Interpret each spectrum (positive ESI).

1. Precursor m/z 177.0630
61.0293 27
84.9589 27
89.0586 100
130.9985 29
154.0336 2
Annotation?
Fragments with one fitting formula: 61.0293 C2H5O2+. RT 0.1 min.

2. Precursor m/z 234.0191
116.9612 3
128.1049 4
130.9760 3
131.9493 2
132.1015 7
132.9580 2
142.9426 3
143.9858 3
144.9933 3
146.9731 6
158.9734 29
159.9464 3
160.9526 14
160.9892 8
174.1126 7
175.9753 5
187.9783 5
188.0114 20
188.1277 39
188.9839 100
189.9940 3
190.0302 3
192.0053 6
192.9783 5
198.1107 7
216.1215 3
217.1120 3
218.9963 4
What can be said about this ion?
Reads as inorganic or metal-containing ion. Estimated probability 0.80. RT 1.1 min.

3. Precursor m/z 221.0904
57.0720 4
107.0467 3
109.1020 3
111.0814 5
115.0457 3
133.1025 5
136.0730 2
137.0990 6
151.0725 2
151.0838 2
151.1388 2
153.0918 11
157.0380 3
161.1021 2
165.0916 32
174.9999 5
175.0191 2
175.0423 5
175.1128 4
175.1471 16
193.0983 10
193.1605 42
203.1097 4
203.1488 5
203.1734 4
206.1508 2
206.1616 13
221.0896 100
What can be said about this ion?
Tentative composition C9H14N2NaO3+. Another ion of the same compound would help confirm this. RT 1.2 min.

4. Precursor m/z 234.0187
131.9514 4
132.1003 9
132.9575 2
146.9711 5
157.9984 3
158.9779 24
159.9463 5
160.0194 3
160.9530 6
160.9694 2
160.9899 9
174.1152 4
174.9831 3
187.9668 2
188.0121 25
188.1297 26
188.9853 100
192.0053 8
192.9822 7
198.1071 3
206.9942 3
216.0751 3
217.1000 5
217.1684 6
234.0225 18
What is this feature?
Reads as inorganic or metal-containing ion. Estimated probability 0.80. RT 1.3 min.

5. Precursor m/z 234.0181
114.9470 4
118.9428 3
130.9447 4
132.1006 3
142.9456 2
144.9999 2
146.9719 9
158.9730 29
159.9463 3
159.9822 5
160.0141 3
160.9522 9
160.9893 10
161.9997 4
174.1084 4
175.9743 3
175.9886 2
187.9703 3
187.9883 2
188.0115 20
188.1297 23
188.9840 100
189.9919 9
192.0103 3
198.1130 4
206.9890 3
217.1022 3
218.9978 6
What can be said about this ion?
Reads as inorganic or metal-containing ion. Estimated probability 0.80. RT 1.3 min.

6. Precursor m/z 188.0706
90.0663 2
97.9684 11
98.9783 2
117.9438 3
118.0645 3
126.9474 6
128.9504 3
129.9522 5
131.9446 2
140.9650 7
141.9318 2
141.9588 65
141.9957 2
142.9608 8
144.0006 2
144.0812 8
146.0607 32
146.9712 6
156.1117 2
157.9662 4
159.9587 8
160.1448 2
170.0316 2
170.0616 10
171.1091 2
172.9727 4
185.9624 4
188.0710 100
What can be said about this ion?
The ion is C11H10NO2+. RT 5.8 min.

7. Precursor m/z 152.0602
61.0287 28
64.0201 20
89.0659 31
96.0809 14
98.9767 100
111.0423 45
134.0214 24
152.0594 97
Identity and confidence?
Unknown. RT 9.0 min.

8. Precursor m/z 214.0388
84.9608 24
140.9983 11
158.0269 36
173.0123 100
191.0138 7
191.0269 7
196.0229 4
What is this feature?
No annotation. RT 9.2 min.

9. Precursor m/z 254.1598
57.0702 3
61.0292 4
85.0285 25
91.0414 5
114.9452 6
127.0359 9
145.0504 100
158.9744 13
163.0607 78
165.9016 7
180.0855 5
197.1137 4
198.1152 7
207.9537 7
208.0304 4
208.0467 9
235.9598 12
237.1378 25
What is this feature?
The ion is C10H24NO6+. This scan alone may not settle the call. Much of the strong signal is not assigned to this ion. RT 9.3 min.

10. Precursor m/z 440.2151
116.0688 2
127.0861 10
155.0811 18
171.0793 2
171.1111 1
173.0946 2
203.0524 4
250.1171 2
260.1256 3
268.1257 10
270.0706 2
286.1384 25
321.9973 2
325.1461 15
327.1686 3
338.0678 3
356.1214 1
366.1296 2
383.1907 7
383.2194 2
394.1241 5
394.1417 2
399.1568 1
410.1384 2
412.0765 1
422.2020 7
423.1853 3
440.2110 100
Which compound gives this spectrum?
[M+H]+ of C19H29N5O7; a weak lead is NCC(=O)N1CCCC1C(=O)N1CC(O)CC1C(=O)NCC(=O)N1CCCC1C(=O)O or something close to it. Estimated probability 0.52. RT 9.3 min.
Structure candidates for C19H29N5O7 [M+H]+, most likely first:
- NCC(=O)N1CCCC1C(=O)N1CC(O)CC1C(=O)NCC(=O)N1CCCC1C(=O)O, p=44%
- not listed, p=56%
Annotated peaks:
- 440.2110 C19H30N5O7+ (precursor)
- 423.1853 C19H27N4O7+ (NH3 lost)
- 422.2020 C19H28N5O6+ (H2O lost)
- 383.1907 C17H27N4O6+ (C2H3NO lost)
- 366.1296 C16H20N3O7+ (C3H10N2 lost)
- 356.1214 C13H18N5O7+ (C6H12 lost)
- 286.1384 C12H20N3O5+
- 270.0706 C10H12N3O6+
- 268.1257 C7H18N5O6+
- 260.1256 C10H18N3O5+
- 250.1171 C12H16N3O3+
- 203.0524 C6H9N3O5+•
- 155.0811 C7H11N2O2+
- 127.0861 C6H11N2O+

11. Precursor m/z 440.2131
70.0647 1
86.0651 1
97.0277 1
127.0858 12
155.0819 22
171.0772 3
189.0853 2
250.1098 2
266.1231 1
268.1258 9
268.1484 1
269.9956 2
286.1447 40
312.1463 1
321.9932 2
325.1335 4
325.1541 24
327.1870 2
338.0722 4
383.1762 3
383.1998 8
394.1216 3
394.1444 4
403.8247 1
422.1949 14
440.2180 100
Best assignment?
[M+H]+ of C19H29N5O7; a weak lead is NCC(=O)N1CCCC1C(=O)N1CC(O)CC1C(=O)NCC(=O)N1CCCC1C(=O)O or something close to it. This scan alone may not settle the call. Estimated probability 0.61. RT 9.4 min.
Structure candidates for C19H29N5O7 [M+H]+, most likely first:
- NCC(=O)N1CCCC1C(=O)N1CC(O)CC1C(=O)NCC(=O)N1CCCC1C(=O)O, p=61%
- not listed, p=39%
Annotated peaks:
- 440.2180 C19H30N5O7+ (precursor)
- 286.1447 C17H20NO3+
- 268.1258 C7H18N5O6+
- 171.0772 C7H11N2O3+
- 155.0819 C7H11N2O2+
- 127.0858 C6H11N2O+

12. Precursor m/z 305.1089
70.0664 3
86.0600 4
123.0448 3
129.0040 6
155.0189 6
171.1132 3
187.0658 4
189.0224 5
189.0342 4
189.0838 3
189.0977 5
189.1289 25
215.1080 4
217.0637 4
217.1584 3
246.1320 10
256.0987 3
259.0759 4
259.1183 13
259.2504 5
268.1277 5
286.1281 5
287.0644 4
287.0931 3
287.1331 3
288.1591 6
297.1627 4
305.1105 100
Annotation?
Fragments with one fitting formula: 86.0600 C4H8NO+, 70.0664 C4H8N+. RT 9.4 min.

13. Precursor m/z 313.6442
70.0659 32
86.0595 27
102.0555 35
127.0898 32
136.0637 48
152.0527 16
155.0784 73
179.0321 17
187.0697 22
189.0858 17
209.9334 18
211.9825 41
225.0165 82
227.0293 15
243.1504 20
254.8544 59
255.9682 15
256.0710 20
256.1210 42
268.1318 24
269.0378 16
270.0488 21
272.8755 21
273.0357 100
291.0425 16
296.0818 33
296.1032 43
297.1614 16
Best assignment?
Fragments with one fitting formula: 102.0555 C4H8NO2+, 86.0595 C4H8NO+, 70.0659 C4H8N+. Commonly read as 70.0659 (proline immonium), though other structures fit. RT 9.7 min.

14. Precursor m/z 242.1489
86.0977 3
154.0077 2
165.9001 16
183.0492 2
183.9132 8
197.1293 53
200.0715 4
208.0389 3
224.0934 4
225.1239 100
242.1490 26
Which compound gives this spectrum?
Ranked ion formulas (unconfirmed): C11H20N3O3+, score 0.91. If right, neutral C11H19N3O3, [M+H]+. Assuming C11H20N3O3+: main product ions: 225.1239 C11H17N2O3+, 197.1293 C10H17N2O2+. Losses from the precursor: NH3 to 225.1239. RT 9.8 min.

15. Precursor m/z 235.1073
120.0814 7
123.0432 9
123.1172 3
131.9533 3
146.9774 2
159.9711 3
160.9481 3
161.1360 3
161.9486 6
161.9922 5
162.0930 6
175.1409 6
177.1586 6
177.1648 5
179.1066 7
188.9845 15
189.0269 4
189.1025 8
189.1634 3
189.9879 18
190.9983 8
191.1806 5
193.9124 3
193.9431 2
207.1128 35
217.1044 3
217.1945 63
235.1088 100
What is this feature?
Tentative composition C12H15N2O3+. RT 9.8 min.

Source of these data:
Mass spectrometer: TripleTOF 5600
Method: TripleTOF 5600+ positive, Phenyl-Hexyl nanoLC
Run type: pooled QC
Dataset: Untargeted Metabolomics of cell-free extracts from Aspergillus sydowii grown under low- and high-salt conditions
Tags: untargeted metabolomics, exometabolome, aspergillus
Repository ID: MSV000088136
